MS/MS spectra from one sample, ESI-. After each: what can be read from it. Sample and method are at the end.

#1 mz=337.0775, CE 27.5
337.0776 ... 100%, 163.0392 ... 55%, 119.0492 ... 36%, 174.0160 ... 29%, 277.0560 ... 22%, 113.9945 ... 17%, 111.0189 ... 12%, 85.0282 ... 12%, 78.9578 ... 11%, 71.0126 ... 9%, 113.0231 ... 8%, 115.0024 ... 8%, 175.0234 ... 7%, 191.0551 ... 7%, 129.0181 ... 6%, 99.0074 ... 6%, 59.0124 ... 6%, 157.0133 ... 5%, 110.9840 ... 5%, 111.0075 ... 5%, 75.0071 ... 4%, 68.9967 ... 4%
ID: Mass differences fit C2H4O2 to 277.0560, C6H12O6 to 157.0133.

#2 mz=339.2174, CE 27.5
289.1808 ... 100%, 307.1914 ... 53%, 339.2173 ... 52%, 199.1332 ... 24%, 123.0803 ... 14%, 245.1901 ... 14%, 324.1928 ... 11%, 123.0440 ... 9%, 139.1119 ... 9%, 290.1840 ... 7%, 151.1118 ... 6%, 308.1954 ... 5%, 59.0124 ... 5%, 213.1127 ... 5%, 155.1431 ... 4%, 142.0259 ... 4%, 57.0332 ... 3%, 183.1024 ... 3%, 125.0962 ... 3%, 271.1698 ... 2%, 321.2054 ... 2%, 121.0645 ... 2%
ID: Mass differences fit CH4O to 307.1914. Formula candidates: C19H31O5- (score 0.91, explains 33%). If right, neutral C19H32O5, [M-H]-. If C19H31O5-: peaks explained: 307.1914 C18H27O4-, 289.1808 C18H25O3-, 213.1127 C11H17O4-, 199.1332 C11H19O3-.

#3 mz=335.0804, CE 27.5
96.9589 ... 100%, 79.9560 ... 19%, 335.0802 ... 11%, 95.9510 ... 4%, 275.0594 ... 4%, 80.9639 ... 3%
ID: Tentative composition C13H19O8S-.

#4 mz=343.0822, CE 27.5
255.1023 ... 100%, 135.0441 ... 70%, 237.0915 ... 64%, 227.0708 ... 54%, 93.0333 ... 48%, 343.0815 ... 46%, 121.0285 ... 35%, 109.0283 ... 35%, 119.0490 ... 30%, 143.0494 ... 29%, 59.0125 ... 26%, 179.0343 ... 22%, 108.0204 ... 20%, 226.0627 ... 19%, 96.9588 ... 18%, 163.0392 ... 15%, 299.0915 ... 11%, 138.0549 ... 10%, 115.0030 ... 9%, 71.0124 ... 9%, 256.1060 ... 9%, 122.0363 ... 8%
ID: Fragments with one fitting formula: 122.0363 C5H4N3O-, 108.0204 C4H2N3O-.

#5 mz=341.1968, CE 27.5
201.1125 ... 100% "C10H17O4-", 341.1966 ... 72% "C18H29O6- precursor", 213.1126 ... 64% "C11H17O4-", 59.0125 ... 44%, 109.0647 ... 36%, 89.0232 ... 34%, 323.1857 ... 32% "C18H27O5- (loss of H2O)", 71.0125 ... 28%, 125.0960 ... 25%, 287.1650 ... 25% "C18H23O3- (loss of 3 H2O)", 251.1284 ... 24% "C14H19O4- (loss of C4H10O2)", 305.1757 ... 23% "C18H25O4- (loss of 2 H2O)", 127.0754 ... 17%, 171.1019 ... 14% "C9H15O3-", 113.0231 ... 14%, 127.1117 ... 13%, 123.0804 ... 13%, 101.0232 ... 12%, 119.0338 ... 11%, 179.0551 ... 11%, 199.0968 ... 9% "C10H15O4-", 81.0334 ... 7%
ID: Tentative composition C18H29O6-. The call may need more than this one scan.

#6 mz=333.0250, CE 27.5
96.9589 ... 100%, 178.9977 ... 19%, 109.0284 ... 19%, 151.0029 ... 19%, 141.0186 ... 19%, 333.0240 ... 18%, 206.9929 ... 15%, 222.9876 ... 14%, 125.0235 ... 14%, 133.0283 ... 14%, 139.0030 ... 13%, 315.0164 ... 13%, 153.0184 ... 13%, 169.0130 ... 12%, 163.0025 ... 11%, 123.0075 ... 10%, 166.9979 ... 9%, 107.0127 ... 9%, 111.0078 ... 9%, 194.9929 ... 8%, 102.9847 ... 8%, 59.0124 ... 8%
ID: The ion is C15H9O9-.

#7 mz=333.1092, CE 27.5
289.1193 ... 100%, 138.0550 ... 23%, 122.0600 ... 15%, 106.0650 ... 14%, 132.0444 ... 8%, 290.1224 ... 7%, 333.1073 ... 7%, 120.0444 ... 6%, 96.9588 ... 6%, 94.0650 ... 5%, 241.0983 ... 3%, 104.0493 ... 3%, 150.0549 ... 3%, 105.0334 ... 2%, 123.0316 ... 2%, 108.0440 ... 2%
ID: Mass differences fit CO2 to 289.1193. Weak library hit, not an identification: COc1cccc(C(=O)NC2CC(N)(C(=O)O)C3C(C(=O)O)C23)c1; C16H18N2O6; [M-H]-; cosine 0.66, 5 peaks.

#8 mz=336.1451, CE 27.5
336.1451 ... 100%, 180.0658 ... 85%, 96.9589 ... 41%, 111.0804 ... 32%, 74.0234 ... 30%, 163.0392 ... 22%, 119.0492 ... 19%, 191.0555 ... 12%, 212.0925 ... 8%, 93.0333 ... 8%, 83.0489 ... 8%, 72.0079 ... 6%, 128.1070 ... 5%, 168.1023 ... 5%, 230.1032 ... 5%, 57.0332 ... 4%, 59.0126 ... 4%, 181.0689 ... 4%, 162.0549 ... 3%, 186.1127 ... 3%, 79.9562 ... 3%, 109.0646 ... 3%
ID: Likely formula C17H23NO6 ([M-H]-, ion C17H22NO6-).

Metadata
Study organism: Vachellia farnesiana
Instrument: Q Exactive
Dataset: Reference metabolome of Vachellia farnesiana, several tissues, redundant spectra removed
